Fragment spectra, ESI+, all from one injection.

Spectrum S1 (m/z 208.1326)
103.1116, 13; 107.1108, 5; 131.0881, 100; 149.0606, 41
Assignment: Best ion formula, uncertain: C12H18NO2+. A better scan would help confirm this. Some main peaks are unassigned, so the spectrum may be mixed. Elutes at 8.5 min.

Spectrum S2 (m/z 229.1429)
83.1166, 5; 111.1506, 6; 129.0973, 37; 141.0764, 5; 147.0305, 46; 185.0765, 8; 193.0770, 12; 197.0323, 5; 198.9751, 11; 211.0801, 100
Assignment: Best ion formula, uncertain: C12H21O4+. A better scan would help confirm this. Some main peaks are unassigned, so the spectrum may be mixed. Elutes at 8.6 min.

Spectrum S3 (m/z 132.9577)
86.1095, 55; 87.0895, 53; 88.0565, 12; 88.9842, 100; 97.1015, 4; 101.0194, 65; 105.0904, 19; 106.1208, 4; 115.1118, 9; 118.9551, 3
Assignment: Likely inorganic or metal-containing ion. A better scan would help confirm this. Elutes at 8.5 min.

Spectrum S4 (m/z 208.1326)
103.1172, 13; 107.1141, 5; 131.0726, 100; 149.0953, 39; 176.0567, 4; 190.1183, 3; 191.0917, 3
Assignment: Best ion formula, uncertain: C12H18NO2+. A better scan would help confirm this. Elutes at 8.6 min.
Annotated peaks: 149.0953: C10H13O+ (C2H5NO lost)

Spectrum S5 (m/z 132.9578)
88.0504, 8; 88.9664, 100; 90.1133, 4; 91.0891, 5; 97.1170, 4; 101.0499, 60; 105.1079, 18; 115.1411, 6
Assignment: Likely inorganic or metal-containing ion. A better scan would help confirm this. Elutes at 8.5 min.

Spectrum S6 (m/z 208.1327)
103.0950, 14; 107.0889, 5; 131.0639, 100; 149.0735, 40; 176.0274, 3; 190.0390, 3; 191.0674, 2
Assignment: Best ion formula, uncertain: C12H18NO2+. A better scan would help confirm this. Some main peaks are unassigned, so the spectrum may be mixed. Elutes at 8.6 min.

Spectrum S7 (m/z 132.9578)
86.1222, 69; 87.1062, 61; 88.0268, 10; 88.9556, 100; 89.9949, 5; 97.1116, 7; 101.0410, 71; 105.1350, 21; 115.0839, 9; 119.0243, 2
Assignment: Likely inorganic or metal-containing ion. A better scan would help confirm this. Elutes at 8.6 min.

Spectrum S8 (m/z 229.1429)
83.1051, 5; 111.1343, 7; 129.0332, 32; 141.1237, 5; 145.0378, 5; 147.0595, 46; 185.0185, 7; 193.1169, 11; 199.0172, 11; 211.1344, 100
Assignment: Best ion formula, uncertain: C12H21O4+. Elutes at 8.6 min.
Annotated peaks: 211.1344: C12H19O3+ (H2O lost)

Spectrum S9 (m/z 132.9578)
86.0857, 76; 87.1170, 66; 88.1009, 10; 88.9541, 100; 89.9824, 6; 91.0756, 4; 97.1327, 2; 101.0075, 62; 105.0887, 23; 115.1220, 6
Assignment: Likely inorganic or metal-containing ion. A better scan would help confirm this. Elutes at 8.6 min.

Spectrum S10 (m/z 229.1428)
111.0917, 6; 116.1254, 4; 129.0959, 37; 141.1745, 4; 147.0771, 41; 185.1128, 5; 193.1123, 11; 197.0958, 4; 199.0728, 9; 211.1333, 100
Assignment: Best ion formula, uncertain: C12H21O4+. Elutes at 8.5 min.
Annotated peaks: 211.1333: C12H19O3+ (H2O lost)

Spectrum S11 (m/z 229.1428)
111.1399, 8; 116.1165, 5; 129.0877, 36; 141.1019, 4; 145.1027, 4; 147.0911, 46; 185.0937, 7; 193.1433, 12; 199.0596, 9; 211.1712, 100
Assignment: Best ion formula, uncertain: C12H21O4+. A better scan would help confirm this. Some main peaks are unassigned, so the spectrum may be mixed. Elutes at 8.6 min.

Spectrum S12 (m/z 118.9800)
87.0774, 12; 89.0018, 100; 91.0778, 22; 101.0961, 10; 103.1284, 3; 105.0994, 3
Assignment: Likely inorganic or metal-containing ion. A better scan would help confirm this. Elutes at 8.6 min.

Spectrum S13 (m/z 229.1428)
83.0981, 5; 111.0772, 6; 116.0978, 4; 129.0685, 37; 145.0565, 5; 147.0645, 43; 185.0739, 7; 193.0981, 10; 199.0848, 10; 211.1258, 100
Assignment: Best ion formula, uncertain: C12H21O4+. A better scan would help confirm this. Some main peaks are unassigned, so the spectrum may be mixed. Elutes at 8.6 min.

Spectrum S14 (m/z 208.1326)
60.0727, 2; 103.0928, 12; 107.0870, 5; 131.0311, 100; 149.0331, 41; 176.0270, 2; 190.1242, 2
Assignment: Best ion formula, uncertain: C12H18NO2+. A better scan would help confirm this. Some main peaks are unassigned, so the spectrum may be mixed. Elutes at 8.6 min.

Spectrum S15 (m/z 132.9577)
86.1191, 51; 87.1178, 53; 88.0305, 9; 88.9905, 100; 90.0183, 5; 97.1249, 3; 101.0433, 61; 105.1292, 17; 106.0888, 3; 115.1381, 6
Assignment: Likely inorganic or metal-containing ion. A better scan would help confirm this. Elutes at 8.6 min.

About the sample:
Source: Homo sapiens
Instrument: LTQ Orbitrap Velos (Thermo Scientific)
Material: maternal plasma
Data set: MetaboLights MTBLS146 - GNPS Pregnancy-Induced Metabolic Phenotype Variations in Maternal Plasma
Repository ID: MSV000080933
